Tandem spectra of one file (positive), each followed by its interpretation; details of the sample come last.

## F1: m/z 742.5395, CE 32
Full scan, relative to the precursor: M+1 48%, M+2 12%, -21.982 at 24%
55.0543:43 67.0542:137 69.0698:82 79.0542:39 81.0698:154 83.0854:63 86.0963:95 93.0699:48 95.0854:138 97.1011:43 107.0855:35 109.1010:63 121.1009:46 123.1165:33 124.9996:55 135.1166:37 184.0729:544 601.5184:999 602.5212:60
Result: Best ion formula, uncertain: C39H78NNaO8P+. This ion alone may not settle the call. Confidence 0.90. RT 8.6 min.
Assigned peaks: 109.1010: C8H13+; 97.1011: C7H13+; 95.0854: C7H11+; 93.0699: C7H9+; 86.0963: C5H12N+; 83.0854: C6H11+; 81.0698: C6H9+; 69.0698: C5H9+; 67.0542: C5H7+; 55.0543: C4H7+

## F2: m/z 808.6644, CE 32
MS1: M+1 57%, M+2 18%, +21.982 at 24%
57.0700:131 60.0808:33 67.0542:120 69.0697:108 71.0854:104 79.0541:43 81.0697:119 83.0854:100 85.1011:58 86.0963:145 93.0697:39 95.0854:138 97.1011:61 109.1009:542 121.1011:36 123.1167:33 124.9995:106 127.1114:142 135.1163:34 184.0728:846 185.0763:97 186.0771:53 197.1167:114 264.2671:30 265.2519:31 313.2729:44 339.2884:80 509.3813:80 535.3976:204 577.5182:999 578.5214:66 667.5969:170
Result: Small ions: 109.1009 C8H13+, 97.1011 C7H13+, 95.0854 C7H11+, 86.0963 C5H12N+, 85.1011 C6H13+, 83.0854 C6H11+, 81.0697 C6H9+, 71.0854 C5H11+, 69.0697 C5H9+, 67.0542 C5H7+, 57.0700 C4H9+. RT 9.1 min.

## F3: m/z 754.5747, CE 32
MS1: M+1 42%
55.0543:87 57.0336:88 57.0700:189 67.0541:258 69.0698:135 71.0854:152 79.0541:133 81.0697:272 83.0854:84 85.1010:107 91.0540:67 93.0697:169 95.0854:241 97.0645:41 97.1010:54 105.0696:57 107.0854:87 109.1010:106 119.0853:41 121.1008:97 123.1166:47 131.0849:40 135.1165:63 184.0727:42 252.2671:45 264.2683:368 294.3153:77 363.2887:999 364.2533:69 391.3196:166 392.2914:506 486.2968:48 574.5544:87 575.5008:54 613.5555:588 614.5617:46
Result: C43H81NO7P+; most likely C43H80NO7P as [M+H]+. No structure assigned. Class: Glycerophospholipids. Confidence 0.95. RT 9.0 min.
Assigned peaks: 613.5555: C41H73O3+ (C2H8NO4P lost); 575.5008: C37H67O4+ (C6H14NO3P lost); 574.5544: C38H72NO2+ (C5H9O5P lost); 486.2968: C25H45NO6P+; 392.2914: C20H43NO4P+; 391.3196: C25H43O3+; 363.2887: C23H39O3+; 294.3153: C20H40N+; 264.2683: C18H34N+; 252.2671: C17H34N+; 184.0727: C5H15NO4P+; 135.1165: C10H15+; 119.0853: C9H11+; 109.1010: C8H13+; 107.0854: C8H11+; 105.0696: C8H9+; 97.1010: C7H13+; 97.0645: C6H9O+; 95.0854: C7H11+; 93.0697: C7H9+; 91.0540: C7H7+; 85.1010: C6H13+; 83.0854: C6H11+; 81.0697: C6H9+; 79.0541: C6H7+; 71.0854: C5H11+; 69.0698: C5H9+; 67.0541: C5H7+; 57.0700: C4H9+; 57.0336: C3H5O+; 55.0543: C4H7+

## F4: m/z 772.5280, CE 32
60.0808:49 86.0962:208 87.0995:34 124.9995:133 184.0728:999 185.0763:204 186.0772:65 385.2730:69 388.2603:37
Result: Best ion formula, uncertain: C45H75NO7P+. This ion alone may not settle the call. Confidence 0.81. The spectrum may be mixed. RT 8.4 min.
Assigned peaks: 184.0728: C5H15NO4P+; 124.9995: C2H6O4P+; 86.0962: C5H12N+; 60.0808: C3H10N+

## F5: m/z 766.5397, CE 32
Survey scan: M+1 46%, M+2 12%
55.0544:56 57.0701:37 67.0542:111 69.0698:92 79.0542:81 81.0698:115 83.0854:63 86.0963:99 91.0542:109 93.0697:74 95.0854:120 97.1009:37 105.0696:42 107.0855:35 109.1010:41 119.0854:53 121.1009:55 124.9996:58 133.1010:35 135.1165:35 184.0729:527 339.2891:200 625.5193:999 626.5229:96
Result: Best ion formula, uncertain: C41H78NNaO8P+. Class: Glycerophospholipids. This ion alone may not settle the call. Confidence 0.87. RT 8.6 min.
Assigned peaks: 339.2891: C21H39O3+; 119.0854: C9H11+; 109.1010: C8H13+; 105.0696: C8H9+; 95.0854: C7H11+; 93.0697: C7H9+; 91.0542: C7H7+; 86.0963: C5H12N+; 83.0854: C6H11+; 81.0698: C6H9+; 79.0542: C6H7+; 69.0698: C5H9+; 67.0542: C5H7+; 55.0544: C4H7+

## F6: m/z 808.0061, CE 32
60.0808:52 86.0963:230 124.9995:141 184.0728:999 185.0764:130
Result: Small ions: 86.0963 C5H12N+, 60.0808 C3H10N+. RT 8.3 min.

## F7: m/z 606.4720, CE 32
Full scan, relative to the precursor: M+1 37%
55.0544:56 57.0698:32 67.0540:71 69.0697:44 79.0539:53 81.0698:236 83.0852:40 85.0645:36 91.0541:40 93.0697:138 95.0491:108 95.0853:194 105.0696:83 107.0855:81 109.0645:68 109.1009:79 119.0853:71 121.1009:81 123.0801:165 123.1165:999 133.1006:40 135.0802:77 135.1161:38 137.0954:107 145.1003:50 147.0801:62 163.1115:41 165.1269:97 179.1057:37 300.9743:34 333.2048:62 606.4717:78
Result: C36H64NO6+; most likely C36H60O6 as [M+NH4]+. No structure assigned. A better scan would help confirm this. Confidence 0.84. RT 8.3 min.
Assigned peaks: 606.4717: C36H64NO6+ precursor; 333.2048: C20H29O4+; 165.1269: C11H17O+; 163.1115: C11H15O+; 147.0801: C10H11O+; 145.1003: C11H13+; 137.0954: C9H13O+; 135.0802: C9H11O+; 133.1006: C10H13+; 119.0853: C9H11+; 109.1009: C8H13+; 109.0645: C7H9O+; 107.0855: C8H11+; 105.0696: C8H9+; 95.0853: C7H11+; 95.0491: C6H7O+; 93.0697: C7H9+; 91.0541: C7H7+; 83.0852: C6H11+; 81.0698: C6H9+; 79.0539: C6H7+; 69.0697: C5H9+; 67.0540: C5H7+; 55.0544: C4H7+

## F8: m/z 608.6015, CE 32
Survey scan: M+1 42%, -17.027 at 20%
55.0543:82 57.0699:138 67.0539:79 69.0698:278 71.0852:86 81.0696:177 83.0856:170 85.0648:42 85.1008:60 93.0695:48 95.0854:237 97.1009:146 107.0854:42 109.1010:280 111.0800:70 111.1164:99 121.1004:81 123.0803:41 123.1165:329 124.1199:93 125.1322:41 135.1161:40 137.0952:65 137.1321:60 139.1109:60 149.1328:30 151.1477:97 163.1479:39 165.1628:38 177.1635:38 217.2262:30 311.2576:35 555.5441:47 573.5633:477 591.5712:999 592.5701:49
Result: Losses from the precursor: NH3 to 591.5712, H2O + NH3 to 573.5633. Formula candidates: C39H78NO3+ (score 0.70, explains 96%). If C39H78NO3+: peaks explained: 591.5712 C39H75O3+, 573.5633 C39H73O2+, 151.1477 C11H19+, 139.1109 C9H15O+, 137.1321 C10H17+, 137.0952 C9H13O+, 135.1161 C10H15+, 125.1322 C9H17+, 111.1164 C8H15+, 111.0800 C7H11O+, 109.1010 C8H13+, 107.0854 C8H11+, 97.1009 C7H13+, 95.0854 C7H11+, 93.0695 C7H9+, 85.1008 C6H13+, 85.0648 C5H9O+, 83.0856 C6H11+, 81.0696 C6H9+, 71.0852 C5H11+, 69.0698 C5H9+, 67.0539 C5H7+, 57.0699 C4H9+, 55.0543 C4H7+. RT 8.3 min.

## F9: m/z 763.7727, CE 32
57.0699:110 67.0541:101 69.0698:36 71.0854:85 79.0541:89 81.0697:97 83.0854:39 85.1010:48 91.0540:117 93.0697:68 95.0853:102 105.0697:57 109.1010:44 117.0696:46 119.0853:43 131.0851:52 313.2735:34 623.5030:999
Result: Small ions: 131.0851 C10H11+, 105.0697 C8H9+, 95.0853 C7H11+, 93.0697 C7H9+, 91.0540 C7H7+, 81.0697 C6H9+, 79.0541 C6H7+, 71.0854 C5H11+, 67.0541 C5H7+, 57.0699 C4H9+. RT 8.5 min.

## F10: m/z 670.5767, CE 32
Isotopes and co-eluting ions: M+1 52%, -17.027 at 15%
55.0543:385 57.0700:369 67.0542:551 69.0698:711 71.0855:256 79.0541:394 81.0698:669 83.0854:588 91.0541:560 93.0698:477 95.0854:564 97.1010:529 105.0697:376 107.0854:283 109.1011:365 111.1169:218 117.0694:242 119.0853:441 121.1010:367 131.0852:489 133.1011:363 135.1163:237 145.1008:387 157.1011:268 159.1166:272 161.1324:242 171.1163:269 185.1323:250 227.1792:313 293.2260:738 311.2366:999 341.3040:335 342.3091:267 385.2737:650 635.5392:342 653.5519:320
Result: Best ion formula, uncertain: C43H76NO4+. RT 9.0 min.
Assigned peaks: 653.5519: C43H73O4+ (NH3 lost); 635.5392: C43H71O3+ (H2O + NH3 lost); 385.2737: C25H37O3+; 341.3040: C21H41O3+; 311.2366: C22H31O+; 293.2260: C22H29+; 227.1792: C17H23+; 185.1323: C14H17+; 171.1163: C13H15+; 161.1324: C12H17+; 159.1166: C12H15+; 157.1011: C12H13+; 145.1008: C11H13+; 135.1163: C10H15+; 133.1011: C10H13+; 131.0852: C10H11+; 119.0853: C9H11+; 117.0694: C9H9+; 111.1169: C8H15+; 109.1011: C8H13+; 107.0854: C8H11+; 105.0697: C8H9+; 97.1010: C7H13+; 95.0854: C7H11+; 93.0698: C7H9+; 91.0541: C7H7+; 83.0854: C6H11+; 81.0698: C6H9+; 79.0541: C6H7+; 71.0855: C5H11+; 69.0698: C5H9+; 67.0542: C5H7+; 57.0700: C4H9+; 55.0543: C4H7+

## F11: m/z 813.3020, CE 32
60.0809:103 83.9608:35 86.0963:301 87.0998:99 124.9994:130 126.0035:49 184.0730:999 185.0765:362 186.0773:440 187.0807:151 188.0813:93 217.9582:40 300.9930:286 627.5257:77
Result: Small ions: 86.0963 C5H12N+, 60.0809 C3H10N+. RT 8.3 min.

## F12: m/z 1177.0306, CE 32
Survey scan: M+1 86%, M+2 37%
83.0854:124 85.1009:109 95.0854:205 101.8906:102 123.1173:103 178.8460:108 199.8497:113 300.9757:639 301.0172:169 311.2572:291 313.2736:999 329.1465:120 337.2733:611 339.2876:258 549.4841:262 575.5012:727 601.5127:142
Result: Small ions: 95.0854 C7H11+, 85.1009 C6H13+, 83.0854 C6H11+. RT 9.0 min.

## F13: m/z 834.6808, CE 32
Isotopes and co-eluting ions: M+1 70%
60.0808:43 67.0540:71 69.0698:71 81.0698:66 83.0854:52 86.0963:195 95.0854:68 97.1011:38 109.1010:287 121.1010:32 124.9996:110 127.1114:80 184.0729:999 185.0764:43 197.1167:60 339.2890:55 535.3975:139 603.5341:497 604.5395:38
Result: Small ions: 109.1010 C8H13+, 95.0854 C7H11+, 86.0963 C5H12N+, 83.0854 C6H11+, 81.0698 C6H9+, 69.0698 C5H9+, 67.0540 C5H7+. RT 9.1 min.

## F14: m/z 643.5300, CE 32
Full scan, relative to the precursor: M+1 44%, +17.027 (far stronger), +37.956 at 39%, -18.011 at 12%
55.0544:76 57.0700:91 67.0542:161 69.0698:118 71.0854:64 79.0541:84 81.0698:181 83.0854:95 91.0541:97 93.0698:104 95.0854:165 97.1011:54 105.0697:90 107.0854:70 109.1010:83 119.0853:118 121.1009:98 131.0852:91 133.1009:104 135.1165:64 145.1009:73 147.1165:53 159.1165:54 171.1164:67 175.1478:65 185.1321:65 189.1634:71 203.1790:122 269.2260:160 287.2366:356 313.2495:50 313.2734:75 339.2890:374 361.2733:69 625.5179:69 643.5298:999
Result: Best ion formula, uncertain: C41H71O5+. RT 8.9 min.
Assigned peaks: 643.5298: C41H71O5+ precursor; 625.5179: C41H69O4+ (H2O lost); 361.2733: C23H37O3+; 339.2890: C21H39O3+; 313.2734: C19H37O3+; 287.2366: C20H31O+; 269.2260: C20H29+; 203.1790: C15H23+; 189.1634: C14H21+; 185.1321: C14H17+; 175.1478: C13H19+; 171.1164: C13H15+; 159.1165: C12H15+; 147.1165: C11H15+; 145.1009: C11H13+; 135.1165: C10H15+; 133.1009: C10H13+; 131.0852: C10H11+; 119.0853: C9H11+; 109.1010: C8H13+; 107.0854: C8H11+; 105.0697: C8H9+; 97.1011: C7H13+; 95.0854: C7H11+; 93.0698: C7H9+; 91.0541: C7H7+; 83.0854: C6H11+; 81.0698: C6H9+; 79.0541: C6H7+; 71.0854: C5H11+; 69.0698: C5H9+; 67.0542: C5H7+; 57.0700: C4H9+; 55.0544: C4H7+

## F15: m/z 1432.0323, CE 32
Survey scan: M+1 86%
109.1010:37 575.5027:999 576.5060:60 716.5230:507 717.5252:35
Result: Best ion formula, uncertain: C78H149N2O16P2+. This ion alone may not settle the call. Much of the strong signal is not assigned to this ion. RT 8.6 min.

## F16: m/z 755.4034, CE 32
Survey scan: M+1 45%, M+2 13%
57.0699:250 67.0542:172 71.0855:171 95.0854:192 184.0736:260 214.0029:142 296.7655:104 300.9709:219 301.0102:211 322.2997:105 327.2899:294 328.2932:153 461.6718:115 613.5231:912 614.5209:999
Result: Small ions: 95.0854 C7H11+, 71.0855 C5H11+, 67.0542 C5H7+, 57.0699 C4H9+. RT 8.7 min.

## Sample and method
Source: Mus musculus
Instrument: Thermo Q Exactive HF hybrid Orbitrap
Material: liver
Medium: standard chow diet
Study: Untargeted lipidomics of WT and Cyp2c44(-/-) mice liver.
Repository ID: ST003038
